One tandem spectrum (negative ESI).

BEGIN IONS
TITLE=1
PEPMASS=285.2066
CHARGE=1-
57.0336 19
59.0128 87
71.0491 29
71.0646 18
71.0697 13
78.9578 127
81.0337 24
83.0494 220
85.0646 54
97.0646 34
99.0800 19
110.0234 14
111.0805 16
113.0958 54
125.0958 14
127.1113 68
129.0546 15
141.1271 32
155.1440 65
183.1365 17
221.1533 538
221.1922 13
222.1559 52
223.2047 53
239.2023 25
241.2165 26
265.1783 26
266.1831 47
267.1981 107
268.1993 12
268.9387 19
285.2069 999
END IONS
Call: Tentative composition C16H29O4-.
Fragment ions: 59.0128 C2H3O2- | 71.0491 C4H7O- | 81.0337 C5H5O- | 83.0494 C5H7O- | 85.0646 C5H9O- | 97.0646 C6H9O- | 113.0958 C7H13O- | 127.1113 C8H15O- | 141.1271 C9H17O- | 221.1533 C14H21O2- loss of C2H8O2 | 223.2047 C15H27O- loss of CH2O3 | 241.2165 C15H29O2- loss of CO2 | 285.2069 precursor

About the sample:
Source given for the study: Rattus norvegicus
MS platform: Thermo Q Exactive HF-X Orbitrap
Method: negative ion mode, reversed phase HSS T3
Sample: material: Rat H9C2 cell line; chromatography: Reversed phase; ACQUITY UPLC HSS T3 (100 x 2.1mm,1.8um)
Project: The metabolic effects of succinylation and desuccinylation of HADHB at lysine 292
